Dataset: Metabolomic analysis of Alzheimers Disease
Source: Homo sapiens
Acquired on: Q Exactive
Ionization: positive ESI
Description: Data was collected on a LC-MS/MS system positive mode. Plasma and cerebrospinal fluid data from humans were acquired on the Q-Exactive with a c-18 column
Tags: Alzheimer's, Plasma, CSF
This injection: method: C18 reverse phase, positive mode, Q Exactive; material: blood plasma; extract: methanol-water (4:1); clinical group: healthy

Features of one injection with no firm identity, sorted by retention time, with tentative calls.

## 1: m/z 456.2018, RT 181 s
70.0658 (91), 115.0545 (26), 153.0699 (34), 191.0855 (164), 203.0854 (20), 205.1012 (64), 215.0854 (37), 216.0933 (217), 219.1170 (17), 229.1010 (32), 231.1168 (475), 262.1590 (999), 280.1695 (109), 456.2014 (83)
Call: Tentatively CNCCC=C1c2ccccc2CC(OC2OC(C(=O)O)C(O)C(O)C2O)c2ccccc21 or a related isomer (C25H29NO7, [M+H]+). Estimated probability 0.67.
Peak formulas, by exact mass: 456.2014 = C25H30NO7+ precursor; 280.1695 = C19H22NO+; 262.1590 = C19H20N+; 231.1168 = C18H15+; 216.0933 = C17H12+•; 205.1012 = C16H13+; 191.0855 = C15H11+; 70.0658 = C4H8N+
Possible structures for C25H29NO7 [M+H]+ (probability): CNCCC=C1c2ccccc2CC(OC2OC(C(=O)O)C(O)C(O)C2O)c2ccccc21 0.67; CN(CCC=C1c2ccccc2CC(O)c2ccccc21)C1OC(C(=O)O)C(O)C(O)C1O 0.14; other 0.19

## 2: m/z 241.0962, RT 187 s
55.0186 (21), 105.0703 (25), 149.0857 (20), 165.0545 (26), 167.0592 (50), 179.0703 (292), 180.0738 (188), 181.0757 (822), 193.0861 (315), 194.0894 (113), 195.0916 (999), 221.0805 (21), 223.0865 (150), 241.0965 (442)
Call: Best ion formula, uncertain: C14H13N2O2+. Estimated probability 0.52.
Peak formulas, by exact mass: 241.0965 = C14H13N2O2+ precursor; 223.0865 = C14H11N2O+ loss of H2O; 195.0916 = C13H11N2+ loss of CH2O2; 181.0757 = C12H9N2+ loss of C2H4O2

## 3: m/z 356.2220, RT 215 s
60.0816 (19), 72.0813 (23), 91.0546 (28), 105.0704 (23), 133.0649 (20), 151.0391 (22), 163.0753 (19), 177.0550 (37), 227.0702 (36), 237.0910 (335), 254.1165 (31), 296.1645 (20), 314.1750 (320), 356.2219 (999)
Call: The ion is C22H30NO3+. Likely class: Benzene and substituted derivatives. Estimated probability 0.98.
Peak formulas, by exact mass: 356.2219 = C22H30NO3+ precursor; 314.1750 = C19H24NO3+ loss of C3H6; 296.1645 = C19H22NO2+ loss of C3H8O; 227.0702 = C14H11O3+; 177.0550 = C10H9O3+; 163.0753 = C10H11O2+; 151.0391 = C8H7O3+; 133.0649 = C9H9O+; 105.0704 = C8H9+; 91.0546 = C7H7+; 72.0813 = C4H10N+; 60.0816 = C3H10N+

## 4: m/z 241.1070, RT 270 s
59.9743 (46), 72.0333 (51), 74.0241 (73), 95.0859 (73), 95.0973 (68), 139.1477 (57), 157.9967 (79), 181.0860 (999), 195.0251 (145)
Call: Ion C12H17O5+, likely [M+H]+ of C12H16O5; structure open. Estimated probability 0.82.
Peak formulas, by exact mass: 181.0860 = C10H13O3+ loss of C2H4O2; 95.0859 = C7H11+

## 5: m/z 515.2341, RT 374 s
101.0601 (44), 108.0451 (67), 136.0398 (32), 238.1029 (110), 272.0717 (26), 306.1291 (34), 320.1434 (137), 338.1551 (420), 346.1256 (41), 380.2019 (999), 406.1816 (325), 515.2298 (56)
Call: Ion C31H32FN2O4+, likely [M+H]+ of C31H31FN2O4; structure open. Estimated probability 0.83.
Peak formulas, by exact mass: 515.2298 = C31H32FN2O4+ precursor; 346.1256 = C22H17FNO2+; 320.1434 = C24H18N+; 238.1029 = C16H13FN+; 101.0601 = C5H9O2+
Possible structures for C31H31FN2O4 [M+H]+ (probability): CC(C)c1c(C(=O)Nc2ccc(O)cc2)c(-c2ccccc2)c(-c2ccc(F)cc2)n1CCCCC(=O)O (in silico) 0.16; other 0.84

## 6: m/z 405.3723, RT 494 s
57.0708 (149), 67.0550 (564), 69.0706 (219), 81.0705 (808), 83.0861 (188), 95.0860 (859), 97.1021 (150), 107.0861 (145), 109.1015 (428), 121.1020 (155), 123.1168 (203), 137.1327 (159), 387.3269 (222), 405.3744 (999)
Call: Ion C27H49O2+, likely [M+H]+ of C27H48O2; structure open. Likely class: Fatty Acyls. Estimated probability 0.87.
Peak formulas, by exact mass: 405.3744 = C27H49O2+ precursor; 137.1327 = C10H17+; 123.1168 = C9H15+; 121.1020 = C9H13+; 109.1015 = C8H13+; 107.0861 = C8H11+; 97.1021 = C7H13+; 95.0860 = C7H11+; 83.0861 = C6H11+; 81.0705 = C6H9+; 69.0706 = C5H9+; 67.0550 = C5H7+; 57.0708 = C4H9+

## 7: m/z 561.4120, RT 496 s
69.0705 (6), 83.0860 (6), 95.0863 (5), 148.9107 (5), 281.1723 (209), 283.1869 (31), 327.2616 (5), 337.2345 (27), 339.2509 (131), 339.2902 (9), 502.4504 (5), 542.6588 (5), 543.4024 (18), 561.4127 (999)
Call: Tentative formulas, best first: C29H57N2O8+ (85% of fragment height).
